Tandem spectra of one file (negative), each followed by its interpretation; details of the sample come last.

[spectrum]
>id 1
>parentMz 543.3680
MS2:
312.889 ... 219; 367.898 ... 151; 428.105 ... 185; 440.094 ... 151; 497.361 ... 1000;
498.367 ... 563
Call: Ion formula probably C33H51O6-. Estimated probability 0.67. Elutes at 3.0 min. CE 20.
Peak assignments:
- 497.361: C32H49O4- (loss of CH2O2)

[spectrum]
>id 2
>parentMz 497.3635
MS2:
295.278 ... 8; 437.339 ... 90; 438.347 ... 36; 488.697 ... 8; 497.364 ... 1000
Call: Ion formula probably C32H49O4-. Estimated probability 0.82. Elutes at 2.9 min. CE 20.
Peak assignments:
- 437.339: C30H45O2- (loss of C2H4O2)
- 497.364: C32H49O4- (precursor)

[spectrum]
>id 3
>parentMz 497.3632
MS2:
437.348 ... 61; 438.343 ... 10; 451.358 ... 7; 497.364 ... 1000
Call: Ion formula probably C32H49O4-. This scan alone may not settle the call. Elutes at 3.0 min. CE 20.

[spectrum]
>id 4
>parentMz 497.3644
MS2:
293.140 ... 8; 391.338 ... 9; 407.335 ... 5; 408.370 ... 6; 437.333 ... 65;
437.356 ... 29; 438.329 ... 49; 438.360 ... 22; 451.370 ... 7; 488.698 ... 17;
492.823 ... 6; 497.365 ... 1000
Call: Ion formula probably C32H49O4-. This scan alone may not settle the call. Elutes at 3.0 min. CE 20.

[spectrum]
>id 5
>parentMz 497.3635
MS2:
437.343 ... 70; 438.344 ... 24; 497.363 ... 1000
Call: Ion formula probably C32H49O4-. This scan alone may not settle the call. Estimated probability 0.86. Elutes at 3.0 min. CE 20.
Peak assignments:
- 437.343: C30H45O2- (loss of C2H4O2)
- 497.363: C32H49O4- (precursor)

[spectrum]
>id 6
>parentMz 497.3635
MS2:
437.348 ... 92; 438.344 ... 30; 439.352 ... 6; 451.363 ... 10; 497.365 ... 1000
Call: Ion formula probably C32H49O4-. This scan alone may not settle the call. Elutes at 3.0 min. CE 20.

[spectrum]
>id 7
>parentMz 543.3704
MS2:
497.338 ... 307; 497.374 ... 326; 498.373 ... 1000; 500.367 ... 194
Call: Ion formula probably C33H51O6-. Another ion of the same compound would help confirm this. Estimated probability 0.86. Elutes at 3.0 min. CE 20.

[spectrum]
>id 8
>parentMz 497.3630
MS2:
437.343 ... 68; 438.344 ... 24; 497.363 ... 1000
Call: Ion formula probably C32H49O4-. This scan alone may not settle the call. Estimated probability 0.86. Elutes at 3.0 min. CE 20.
Peak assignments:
- 437.343: C30H45O2- (loss of C2H4O2)
- 497.363: C32H49O4- (precursor)

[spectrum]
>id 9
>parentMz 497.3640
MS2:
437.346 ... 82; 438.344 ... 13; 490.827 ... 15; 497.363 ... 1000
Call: Ion formula probably C32H49O4-. This scan alone may not settle the call. Estimated probability 0.86. Elutes at 3.0 min. CE 20.
Peak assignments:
- 437.346: C30H45O2- (loss of C2H4O2)
- 497.363: C32H49O4- (precursor)

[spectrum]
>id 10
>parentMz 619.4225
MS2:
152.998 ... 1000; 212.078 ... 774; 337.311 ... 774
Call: Ion formula probably C36H59O8-. This scan alone may not settle the call. Elutes at 3.3 min. CE 20.

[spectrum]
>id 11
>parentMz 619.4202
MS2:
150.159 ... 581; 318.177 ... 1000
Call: Ion formula probably C36H59O8-. This scan alone may not settle the call. Some main peaks are unassigned, so the spectrum may be mixed. Elutes at 3.3 min. CE 20.

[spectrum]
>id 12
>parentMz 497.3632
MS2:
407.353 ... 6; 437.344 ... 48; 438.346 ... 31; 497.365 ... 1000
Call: Ion formula probably C32H49O4-. This scan alone may not settle the call. Estimated probability 0.86. Elutes at 3.0 min. CE 20.
Peak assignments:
- 437.344: C30H45O2- (loss of C2H4O2)
- 497.365: C32H49O4- (precursor)

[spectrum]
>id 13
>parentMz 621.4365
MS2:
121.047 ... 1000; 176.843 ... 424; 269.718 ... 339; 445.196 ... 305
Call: Ion formula probably C36H61O8-. This scan alone may not settle the call. Some main peaks are unassigned, so the spectrum may be mixed. Elutes at 3.4 min. CE 20.

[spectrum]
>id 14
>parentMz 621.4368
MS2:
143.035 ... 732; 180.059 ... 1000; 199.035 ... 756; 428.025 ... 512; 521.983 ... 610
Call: Ion formula probably C36H61O8-. This scan alone may not settle the call. Elutes at 3.4 min. CE 20.

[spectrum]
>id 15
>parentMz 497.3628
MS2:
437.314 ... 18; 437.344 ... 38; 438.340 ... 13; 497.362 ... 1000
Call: Ion formula probably C32H49O4-. Estimated probability 0.84. Elutes at 2.9 min. CE 20.
Peak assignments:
- 437.344: C30H45O2- (loss of C2H4O2)
- 497.362: C32H49O4- (precursor)

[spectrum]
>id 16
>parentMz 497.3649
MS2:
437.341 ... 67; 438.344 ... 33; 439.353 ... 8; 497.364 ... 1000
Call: Ion formula probably C32H49O4-. This scan alone may not settle the call. Estimated probability 0.86. Elutes at 3.0 min. CE 20.
Peak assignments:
- 437.341: C30H45O2- (loss of C2H4O2)
- 439.353: C30H47O2- (loss of C2H2O2)
- 497.364: C32H49O4- (precursor)

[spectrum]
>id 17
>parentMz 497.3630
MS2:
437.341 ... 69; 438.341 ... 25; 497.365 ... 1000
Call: Ion formula probably C32H49O4-. This scan alone may not settle the call. Estimated probability 0.86. Elutes at 3.0 min. CE 20.
Peak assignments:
- 437.341: C30H45O2- (loss of C2H4O2)
- 497.365: C32H49O4- (precursor)

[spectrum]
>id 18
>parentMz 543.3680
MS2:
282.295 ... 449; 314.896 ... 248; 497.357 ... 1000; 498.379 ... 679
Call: Ion formula probably C33H51O6-. Another ion of the same compound would help confirm this. Estimated probability 0.86. Elutes at 3.0 min. CE 20.
Peak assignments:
- 497.357: C32H49O4- (loss of CH2O2)

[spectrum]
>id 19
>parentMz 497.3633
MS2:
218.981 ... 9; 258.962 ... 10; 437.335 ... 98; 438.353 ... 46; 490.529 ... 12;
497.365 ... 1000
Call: Ion formula probably C32H49O4-. This scan alone may not settle the call. Elutes at 3.0 min. CE 20.

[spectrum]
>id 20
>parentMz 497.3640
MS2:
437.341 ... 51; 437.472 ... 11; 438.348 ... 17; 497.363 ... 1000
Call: Ion formula probably C32H49O4-. Estimated probability 0.88. Elutes at 3.0 min. CE 20.
Peak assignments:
- 437.341: C30H45O2- (loss of C2H4O2)
- 497.363: C32H49O4- (precursor)

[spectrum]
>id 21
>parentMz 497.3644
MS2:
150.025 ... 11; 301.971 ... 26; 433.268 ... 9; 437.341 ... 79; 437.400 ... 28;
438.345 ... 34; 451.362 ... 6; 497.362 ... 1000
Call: Ion formula probably C32H49O4-. Estimated probability 0.72. Elutes at 3.0 min. CE 20.
Peak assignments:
- 437.341: C30H45O2- (loss of C2H4O2)
- 451.362: C31H47O2- (loss of CH2O2)
- 497.362: C32H49O4- (precursor)

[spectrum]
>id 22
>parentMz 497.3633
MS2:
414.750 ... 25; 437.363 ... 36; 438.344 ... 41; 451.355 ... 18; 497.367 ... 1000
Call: Ion formula probably C32H49O4-. This scan alone may not settle the call. Elutes at 3.0 min. CE 20.

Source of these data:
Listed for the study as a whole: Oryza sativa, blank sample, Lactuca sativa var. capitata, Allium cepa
Mass spectrometer: Waters Xevo G2 Q-Tof
Run details: tissue: pericarp; organism: Actinidia deliciosa
Data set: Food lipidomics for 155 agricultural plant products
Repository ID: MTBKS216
